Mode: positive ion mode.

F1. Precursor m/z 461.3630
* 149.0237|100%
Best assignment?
Likely formula C29H48O4 ([M+H]+, ion C29H49O4+). Class: Benzene and substituted derivatives. RT 24.0 min.
Fragment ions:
  m/z 149.0237 C8H5O3+
Possible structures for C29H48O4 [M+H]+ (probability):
  1-O-decyl 2-O-undecyl benzene-1,2-dicarboxylate, CCCCCCCCCCCOC(=O)c1ccccc1C(=O)OCCCCCCCCCC (0.16)
  2-henicosoxycarbonylbenzoic acid, CCCCCCCCCCCCCCCCCCCCCOC(=O)c1ccccc1C(=O)O (0.10)
  2-O-heptan-2-yl 1-O-tetradecyl benzene-1,2-dicarboxylate, CCCCCCCCCCCCCCOC(=O)c1ccccc1C(=O)OC(C)CCCCC (0.03)
  other (0.71)

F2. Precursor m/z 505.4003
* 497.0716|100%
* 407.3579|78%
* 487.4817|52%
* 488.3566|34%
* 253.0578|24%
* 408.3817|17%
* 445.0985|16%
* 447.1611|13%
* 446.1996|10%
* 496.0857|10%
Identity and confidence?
Tentative composition C30H53N2O4+. This scan alone may not settle the call. RT 24.0 min.

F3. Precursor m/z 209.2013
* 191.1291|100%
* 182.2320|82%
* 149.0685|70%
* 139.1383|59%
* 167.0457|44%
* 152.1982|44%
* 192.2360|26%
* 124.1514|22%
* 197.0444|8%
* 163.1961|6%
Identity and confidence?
Composition C13H25N2+; not identified further. This scan alone may not settle the call. RT 24.0 min.

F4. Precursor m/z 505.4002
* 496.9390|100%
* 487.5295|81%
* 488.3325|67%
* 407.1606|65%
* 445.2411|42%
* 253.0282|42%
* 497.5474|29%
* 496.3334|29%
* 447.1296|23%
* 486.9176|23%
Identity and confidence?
Tentative composition C30H53N2O4+. This scan alone may not settle the call. RT 24.2 min.

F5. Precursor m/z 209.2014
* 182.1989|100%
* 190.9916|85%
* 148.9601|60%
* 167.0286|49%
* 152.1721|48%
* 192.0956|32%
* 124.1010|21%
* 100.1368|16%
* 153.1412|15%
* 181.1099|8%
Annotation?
Composition C13H25N2+; not identified further. This scan alone may not settle the call. RT 24.2 min.

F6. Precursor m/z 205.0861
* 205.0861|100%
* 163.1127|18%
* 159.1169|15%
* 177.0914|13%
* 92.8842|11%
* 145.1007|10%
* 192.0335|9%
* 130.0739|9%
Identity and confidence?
Tentative composition C12H13O3+. This scan alone may not settle the call. RT 24.2 min.

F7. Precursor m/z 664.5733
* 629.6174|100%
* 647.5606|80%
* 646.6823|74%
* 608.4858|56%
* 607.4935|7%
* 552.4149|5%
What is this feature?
Likely inorganic or metal-containing ion. RT 24.2 min.

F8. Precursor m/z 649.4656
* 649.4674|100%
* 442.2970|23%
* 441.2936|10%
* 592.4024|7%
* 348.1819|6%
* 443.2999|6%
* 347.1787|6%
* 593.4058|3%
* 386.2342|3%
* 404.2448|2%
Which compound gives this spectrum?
Tentative composition C42H64O3P+. The selected precursor is its M+2 isotope peak. RT 24.5 min.

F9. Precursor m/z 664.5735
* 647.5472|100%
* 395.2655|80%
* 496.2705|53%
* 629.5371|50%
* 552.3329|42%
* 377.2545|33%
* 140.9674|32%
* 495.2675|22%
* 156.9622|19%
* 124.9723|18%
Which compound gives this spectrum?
Precursor loses NH3 to 647.5472, H2O + NH3 to 629.5371. No confident formula. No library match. RT 24.5 min.

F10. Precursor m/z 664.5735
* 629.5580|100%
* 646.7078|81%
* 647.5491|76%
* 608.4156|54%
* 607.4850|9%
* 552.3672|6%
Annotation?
Likely inorganic or metal-containing ion. RT 24.5 min.

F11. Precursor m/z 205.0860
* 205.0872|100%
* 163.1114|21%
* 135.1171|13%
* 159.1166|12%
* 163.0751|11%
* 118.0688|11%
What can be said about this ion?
Tentative composition C12H13O3+. RT 24.5 min.

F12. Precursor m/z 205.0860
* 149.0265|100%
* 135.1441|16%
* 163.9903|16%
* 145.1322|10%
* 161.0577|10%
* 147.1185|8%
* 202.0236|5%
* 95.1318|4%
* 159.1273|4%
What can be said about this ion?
Tentative composition C12H13O3+. This scan alone may not settle the call. Much of the strong signal is not assigned to this ion. RT 24.5 min.

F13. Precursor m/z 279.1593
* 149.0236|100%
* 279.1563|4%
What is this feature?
Likely formula C16H22O4 ([M+H]+, ion C16H23O4+). This scan alone may not settle the call. RT 24.5 min.
Fragment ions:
  m/z 149.0236 C8H5O3+
Possible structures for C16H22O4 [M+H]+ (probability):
  Dibutyl phthalate, CCCCOC(=O)c1ccccc1C(=O)OCCCC (0.31)
  Diisobutyl phthalate, CC(C)COC(=O)c1ccccc1C(=O)OCC(C)C (0.07)
  Octyl hydrogen phthalate, CCCCCCCCOC(=O)c1ccccc1C(=O)O (0.05)
  other (0.57)

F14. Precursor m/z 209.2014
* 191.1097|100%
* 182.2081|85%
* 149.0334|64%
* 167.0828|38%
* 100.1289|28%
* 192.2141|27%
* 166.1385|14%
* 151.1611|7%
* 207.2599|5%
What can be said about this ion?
Composition C13H25N2+; not identified further. This scan alone may not settle the call. RT 24.6 min.

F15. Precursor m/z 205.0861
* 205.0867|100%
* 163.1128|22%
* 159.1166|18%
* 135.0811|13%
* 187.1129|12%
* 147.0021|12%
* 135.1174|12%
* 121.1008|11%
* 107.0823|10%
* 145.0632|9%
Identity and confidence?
Tentative composition C12H13O3+. RT 24.7 min.

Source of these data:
MS platform: LTQ Velos ETD
This injection: method: lipidomics LC-MS/MS positive mode; run type: pooled QC
Project: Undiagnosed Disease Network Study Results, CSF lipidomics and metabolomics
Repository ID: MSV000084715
